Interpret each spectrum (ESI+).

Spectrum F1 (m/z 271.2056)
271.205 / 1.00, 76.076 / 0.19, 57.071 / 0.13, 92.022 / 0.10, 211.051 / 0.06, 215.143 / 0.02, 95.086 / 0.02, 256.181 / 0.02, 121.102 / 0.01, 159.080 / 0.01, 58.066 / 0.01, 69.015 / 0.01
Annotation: Neutral losses: C4H8 to 215.143. Fragments with one fitting formula: 121.102 C9H13+, 95.086 C7H11+. Formula: undetermined. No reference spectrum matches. Eluted at 7.0 min.

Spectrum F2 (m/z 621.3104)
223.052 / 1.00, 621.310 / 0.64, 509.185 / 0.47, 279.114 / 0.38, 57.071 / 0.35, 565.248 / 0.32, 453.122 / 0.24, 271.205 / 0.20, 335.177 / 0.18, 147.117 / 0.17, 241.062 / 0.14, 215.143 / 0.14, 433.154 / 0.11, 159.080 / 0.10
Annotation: C33H51O7P2+; most likely C33H50O7P2 as [M+H]+. No structure assigned. Eluted at 6.9 min.

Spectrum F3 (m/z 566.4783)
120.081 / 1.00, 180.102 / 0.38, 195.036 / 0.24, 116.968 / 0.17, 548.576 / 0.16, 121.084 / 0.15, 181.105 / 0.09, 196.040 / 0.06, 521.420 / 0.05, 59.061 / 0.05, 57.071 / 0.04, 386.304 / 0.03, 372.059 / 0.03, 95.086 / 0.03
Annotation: Tentative composition C34H64NO5+. A better scan would help confirm this. Eluted at 7.1 min.

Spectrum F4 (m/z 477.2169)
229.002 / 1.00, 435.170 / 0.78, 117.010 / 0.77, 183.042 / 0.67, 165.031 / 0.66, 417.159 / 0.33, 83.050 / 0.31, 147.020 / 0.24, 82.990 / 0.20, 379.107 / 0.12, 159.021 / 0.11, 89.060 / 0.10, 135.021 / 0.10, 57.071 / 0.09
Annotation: Fragments with one fitting formula: 89.060 C4H9O2+, 83.050 C5H7O+. Formula: undetermined. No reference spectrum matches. Eluted at 7.0 min.

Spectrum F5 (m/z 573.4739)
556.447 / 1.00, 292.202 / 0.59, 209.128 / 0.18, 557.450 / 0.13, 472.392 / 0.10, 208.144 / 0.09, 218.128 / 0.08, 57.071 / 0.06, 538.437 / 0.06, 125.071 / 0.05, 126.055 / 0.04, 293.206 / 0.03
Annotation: C34H61N4O3+; most likely C34H57N3O3 as [M+NH4]+. No structure assigned. Eluted at 7.0 min.
Structure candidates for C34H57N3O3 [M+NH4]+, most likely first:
  CCCCCCCCC=CCCCCCCCC(=O)Nc1cc(NC(=O)C(C)(C)C)cc(NC(=O)C(C)(C)C)c1 (in silico), p=0.17
  none of these, p=0.83

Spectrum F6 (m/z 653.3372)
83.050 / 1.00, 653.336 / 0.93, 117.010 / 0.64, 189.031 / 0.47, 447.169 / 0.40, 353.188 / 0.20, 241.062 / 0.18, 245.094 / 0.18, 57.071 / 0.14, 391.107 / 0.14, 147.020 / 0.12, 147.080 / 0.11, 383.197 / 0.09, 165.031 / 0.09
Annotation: Fragments with one fitting formula: 83.050 C5H7O+. Formula: undetermined. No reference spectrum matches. Eluted at 7.1 min.

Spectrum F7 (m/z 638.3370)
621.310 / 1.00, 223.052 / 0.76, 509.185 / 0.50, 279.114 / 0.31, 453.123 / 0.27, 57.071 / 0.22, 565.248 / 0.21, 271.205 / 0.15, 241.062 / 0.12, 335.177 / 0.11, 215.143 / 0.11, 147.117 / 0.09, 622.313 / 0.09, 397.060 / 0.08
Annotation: Composition C33H54NO7P2+; not identified further. Eluted at 6.9 min.

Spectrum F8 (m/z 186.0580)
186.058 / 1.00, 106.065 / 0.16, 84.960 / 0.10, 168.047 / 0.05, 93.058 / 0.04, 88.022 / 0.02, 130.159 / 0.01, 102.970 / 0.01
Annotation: Neutral losses: H2O to 168.047. Tentative composition C8H12NO2S+. Eluted at 7.0 min.

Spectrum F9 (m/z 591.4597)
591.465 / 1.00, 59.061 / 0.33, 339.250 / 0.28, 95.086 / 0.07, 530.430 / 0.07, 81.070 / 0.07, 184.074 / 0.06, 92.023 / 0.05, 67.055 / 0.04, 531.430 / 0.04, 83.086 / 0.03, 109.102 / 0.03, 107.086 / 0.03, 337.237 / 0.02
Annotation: Fragments with one fitting formula: 109.102 C8H13+, 95.086 C7H11+, 83.086 C6H11+, 81.070 C6H9+, 67.055 C5H7+. Formula: undetermined. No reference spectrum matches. Eluted at 6.9 min.

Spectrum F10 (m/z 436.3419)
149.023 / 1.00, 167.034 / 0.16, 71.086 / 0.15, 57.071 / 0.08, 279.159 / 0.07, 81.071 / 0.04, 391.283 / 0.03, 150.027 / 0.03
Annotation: C26H46NO4+; most likely C26H42O4 as [M+NH4]+. No structure assigned. Likely class: Benzene and substituted derivatives. Eluted at 6.9 min.
Structure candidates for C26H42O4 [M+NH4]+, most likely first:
  Dinonyl phthalate, CCCCCCCCCOC(=O)c1ccccc1C(=O)OCCCCCCCCC, p=0.11
  Octyl decyl phthalate, CCCCCCCCCCOC(=O)c1ccccc1C(=O)OCCCCCCCC, p=0.05
  1-O-heptyl 2-O-undecyl benzene-1,2-dicarboxylate, CCCCCCCCCCCOC(=O)c1ccccc1C(=O)OCCCCCCC, p=0.04
  bis(2-ethylheptyl) benzene-1,2-dicarboxylate, CCCCCC(CC)COC(=O)c1ccccc1C(=O)OCC(CC)CCCCC, p=0.03
  none of these, p=0.77

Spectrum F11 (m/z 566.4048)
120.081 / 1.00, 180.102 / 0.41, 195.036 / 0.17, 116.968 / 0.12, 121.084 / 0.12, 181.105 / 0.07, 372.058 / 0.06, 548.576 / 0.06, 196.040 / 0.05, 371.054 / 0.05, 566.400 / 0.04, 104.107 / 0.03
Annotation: Tentative composition C32H56NO7+. The call may need more than this one scan. Eluted at 7.2 min.

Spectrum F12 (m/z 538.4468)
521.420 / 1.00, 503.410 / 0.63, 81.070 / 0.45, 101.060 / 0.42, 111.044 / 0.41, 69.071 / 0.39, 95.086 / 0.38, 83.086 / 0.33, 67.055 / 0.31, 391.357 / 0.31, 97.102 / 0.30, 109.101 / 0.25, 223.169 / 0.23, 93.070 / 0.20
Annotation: Tentative composition C32H60NO5+. A better scan would help confirm this. Eluted at 7.0 min.

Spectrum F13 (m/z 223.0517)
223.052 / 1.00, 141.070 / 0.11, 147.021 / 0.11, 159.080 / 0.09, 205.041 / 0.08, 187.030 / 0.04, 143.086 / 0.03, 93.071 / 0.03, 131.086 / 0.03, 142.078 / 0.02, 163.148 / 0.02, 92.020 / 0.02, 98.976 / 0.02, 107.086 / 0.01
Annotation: Neutral losses: H2O to 205.041, 2 H2O to 187.030, HPO3 to 143.086. Fragments with one fitting formula: 143.086 C11H11+, 141.070 C11H9+, 131.086 C10H11+, 107.086 C8H11+, 93.071 C7H9+. Formula: undetermined. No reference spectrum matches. Eluted at 7.0 min.

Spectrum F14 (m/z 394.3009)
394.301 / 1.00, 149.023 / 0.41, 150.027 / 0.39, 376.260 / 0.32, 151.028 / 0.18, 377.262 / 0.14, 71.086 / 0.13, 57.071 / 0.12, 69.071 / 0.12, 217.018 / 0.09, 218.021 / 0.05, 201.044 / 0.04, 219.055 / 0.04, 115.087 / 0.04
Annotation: Fragments with one fitting formula: 115.087 C5H11N2O+, 71.086 C5H11+, 69.071 C5H9+. Formula: undetermined. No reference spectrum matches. Eluted at 7.1 min.

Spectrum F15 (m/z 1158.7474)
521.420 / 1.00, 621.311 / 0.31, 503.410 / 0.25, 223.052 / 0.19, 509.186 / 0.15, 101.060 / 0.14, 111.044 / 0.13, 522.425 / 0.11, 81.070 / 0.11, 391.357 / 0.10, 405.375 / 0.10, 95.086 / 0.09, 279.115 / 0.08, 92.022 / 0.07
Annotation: Fragments with one fitting formula: 111.044 C6H7O2+, 101.060 C5H9O2+, 95.086 C7H11+, 81.070 C6H9+. Formula: undetermined. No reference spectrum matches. Eluted at 7.0 min.

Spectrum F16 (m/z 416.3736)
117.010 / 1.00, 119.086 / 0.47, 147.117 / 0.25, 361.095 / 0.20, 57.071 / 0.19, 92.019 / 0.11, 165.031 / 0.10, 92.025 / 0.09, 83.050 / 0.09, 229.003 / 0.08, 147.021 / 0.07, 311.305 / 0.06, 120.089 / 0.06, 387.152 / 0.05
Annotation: Tentative composition C24H50NO4+. A better scan would help confirm this. Much of the strong signal is not assigned to this ion. Eluted at 7.1 min.

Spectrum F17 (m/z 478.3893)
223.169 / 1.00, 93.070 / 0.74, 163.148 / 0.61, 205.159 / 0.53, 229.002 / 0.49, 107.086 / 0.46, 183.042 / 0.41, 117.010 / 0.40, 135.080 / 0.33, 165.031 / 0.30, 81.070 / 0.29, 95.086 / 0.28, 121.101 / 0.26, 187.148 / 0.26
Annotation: Tentative composition C29H52NO4+. Eluted at 7.1 min.

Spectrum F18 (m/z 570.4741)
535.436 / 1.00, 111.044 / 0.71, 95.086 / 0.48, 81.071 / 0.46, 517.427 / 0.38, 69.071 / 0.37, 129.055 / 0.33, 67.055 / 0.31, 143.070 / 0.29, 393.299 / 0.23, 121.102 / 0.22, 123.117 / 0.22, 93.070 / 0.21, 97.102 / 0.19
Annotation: Fragments with one fitting formula: 129.055 C6H9O3+, 111.044 C6H7O2+, 95.086 C7H11+, 81.071 C6H9+, 69.071 C5H9+. Ranked ion formulas (unconfirmed): C33H64NO6+ (80% of fragment height). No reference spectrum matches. Eluted at 7.0 min.

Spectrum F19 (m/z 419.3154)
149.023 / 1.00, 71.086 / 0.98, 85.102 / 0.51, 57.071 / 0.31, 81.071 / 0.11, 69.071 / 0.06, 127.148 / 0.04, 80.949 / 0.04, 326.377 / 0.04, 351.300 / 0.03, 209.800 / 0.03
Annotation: C26H43O4+; most likely C26H42O4 as [M+H]+. No structure assigned. Likely class: Benzene and substituted derivatives. Eluted at 6.8 min.
Structure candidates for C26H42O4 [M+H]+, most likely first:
  Diisononyl phthalate, CC(C)CCCCCCOC(=O)c1ccccc1C(=O)OCCCCCCC(C)C, p=0.30
  Bis(3,5,5-trimethylhexyl) phthalate, CC(CCOC(=O)c1ccccc1C(=O)OCCC(C)CC(C)(C)C)CC(C)(C)C, p=0.05
  bis(2,4-dimethylheptyl) benzene-1,2-dicarboxylate, CCCC(C)CC(C)COC(=O)c1ccccc1C(=O)OCC(C)CC(C)CCC, p=0.03
  none of these, p=0.62

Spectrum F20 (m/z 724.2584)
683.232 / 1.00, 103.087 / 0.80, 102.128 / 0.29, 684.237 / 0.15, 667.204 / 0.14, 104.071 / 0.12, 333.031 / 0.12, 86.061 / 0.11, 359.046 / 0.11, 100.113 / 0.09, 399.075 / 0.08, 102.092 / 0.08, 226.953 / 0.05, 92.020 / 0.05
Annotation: Fragments with one fitting formula: 104.071 C4H10NO2+, 103.087 C4H11N2O+, 102.128 C6H16N+, 100.113 C6H14N+, 86.061 C4H8NO+. Formula: undetermined. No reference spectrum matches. Eluted at 6.9 min.

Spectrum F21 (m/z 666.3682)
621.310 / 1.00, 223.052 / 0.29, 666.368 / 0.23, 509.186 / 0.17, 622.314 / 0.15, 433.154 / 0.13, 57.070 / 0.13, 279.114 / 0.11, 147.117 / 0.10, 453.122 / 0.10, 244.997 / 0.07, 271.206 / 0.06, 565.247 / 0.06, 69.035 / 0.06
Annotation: Fragments with one fitting formula: 147.117 C11H15+, 57.070 C4H9+. Formula: undetermined. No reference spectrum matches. Eluted at 6.9 min.

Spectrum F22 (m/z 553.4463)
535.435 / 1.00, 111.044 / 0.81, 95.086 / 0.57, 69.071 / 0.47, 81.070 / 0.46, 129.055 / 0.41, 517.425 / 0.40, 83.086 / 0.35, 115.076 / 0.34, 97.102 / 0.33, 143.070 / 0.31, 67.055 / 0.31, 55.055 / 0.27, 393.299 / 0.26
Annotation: Fragments with one fitting formula: 129.055 C6H9O3+, 111.044 C6H7O2+, 95.086 C7H11+, 81.070 C6H9+, 69.071 C5H9+. Formula: undetermined. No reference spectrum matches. Eluted at 6.9 min.

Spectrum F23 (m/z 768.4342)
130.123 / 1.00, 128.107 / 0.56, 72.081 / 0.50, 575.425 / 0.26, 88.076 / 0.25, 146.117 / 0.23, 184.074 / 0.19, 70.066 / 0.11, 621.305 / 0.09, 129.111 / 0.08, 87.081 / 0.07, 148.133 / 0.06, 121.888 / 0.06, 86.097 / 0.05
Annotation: Fragments with one fitting formula: 130.123 C7H16NO+, 128.107 C7H14NO+, 88.076 C4H10NO+, 72.081 C4H10N+, 70.066 C4H8N+. Formula: undetermined. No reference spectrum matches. Eluted at 7.0 min.

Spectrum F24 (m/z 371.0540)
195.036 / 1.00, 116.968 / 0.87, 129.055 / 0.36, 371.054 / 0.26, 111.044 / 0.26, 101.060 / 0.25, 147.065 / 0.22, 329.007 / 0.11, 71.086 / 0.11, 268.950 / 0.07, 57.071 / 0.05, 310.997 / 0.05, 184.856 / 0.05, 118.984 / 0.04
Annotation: Reads as metal adduct ion. Eluted at 7.0 min.

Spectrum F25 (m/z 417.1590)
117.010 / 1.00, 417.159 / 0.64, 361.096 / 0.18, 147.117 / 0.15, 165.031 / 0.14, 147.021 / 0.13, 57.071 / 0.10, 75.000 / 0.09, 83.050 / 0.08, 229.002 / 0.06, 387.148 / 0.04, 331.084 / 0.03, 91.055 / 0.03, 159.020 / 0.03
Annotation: Tentatively CC(C)(C)c1ccc(OP2OCC3(COP(O)OC3)CO2)c(C(C)(C)C)c1 or a related isomer (C19H30O6P2, [M+H]+). Eluted at 7.0 min.
Structure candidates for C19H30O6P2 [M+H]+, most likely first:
  CC(C)(C)c1ccc(OP2OCC3(COP(O)OC3)CO2)c(C(C)(C)C)c1, p=0.42
  CCCCOP1OCC2(CO1)COP(Oc1ccc(C(C)(C)C)cc1)OC2 (in silico), p=0.03
  none of these, p=0.55

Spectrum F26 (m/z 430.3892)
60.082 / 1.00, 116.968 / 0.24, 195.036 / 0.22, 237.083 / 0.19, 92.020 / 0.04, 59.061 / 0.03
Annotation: Tentative composition C25H52NO4+. Eluted at 7.1 min.

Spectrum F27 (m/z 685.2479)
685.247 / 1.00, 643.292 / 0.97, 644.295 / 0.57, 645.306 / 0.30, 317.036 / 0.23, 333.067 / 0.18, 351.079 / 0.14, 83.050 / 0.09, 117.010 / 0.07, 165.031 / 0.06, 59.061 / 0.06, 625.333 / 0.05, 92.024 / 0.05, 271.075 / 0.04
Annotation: Fragments with one fitting formula: 83.050 C5H7O+, 59.061 C2H7N2+. Formula: undetermined. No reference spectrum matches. Eluted at 7.1 min.

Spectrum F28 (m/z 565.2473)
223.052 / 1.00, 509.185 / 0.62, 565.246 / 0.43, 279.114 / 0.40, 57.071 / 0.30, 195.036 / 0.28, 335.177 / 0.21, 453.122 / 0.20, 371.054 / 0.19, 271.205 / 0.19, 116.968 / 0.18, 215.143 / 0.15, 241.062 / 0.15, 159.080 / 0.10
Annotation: Neutral losses: C4H8 to 509.185. Tentative composition C29H43O7P2+. Eluted at 7.0 min.

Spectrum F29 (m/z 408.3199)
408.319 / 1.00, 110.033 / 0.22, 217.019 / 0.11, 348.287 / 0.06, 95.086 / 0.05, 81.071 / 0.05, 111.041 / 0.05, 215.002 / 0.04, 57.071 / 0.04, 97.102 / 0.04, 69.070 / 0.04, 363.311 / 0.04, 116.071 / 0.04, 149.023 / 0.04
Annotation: Fragments with one fitting formula: 116.071 C5H10NO2+, 97.102 C7H13+, 95.086 C7H11+, 81.071 C6H9+, 69.070 C5H9+. Formula: undetermined. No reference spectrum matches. Eluted at 6.9 min.

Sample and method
Species: Homo sapiens
Instrument: Q-Exactive MS
Study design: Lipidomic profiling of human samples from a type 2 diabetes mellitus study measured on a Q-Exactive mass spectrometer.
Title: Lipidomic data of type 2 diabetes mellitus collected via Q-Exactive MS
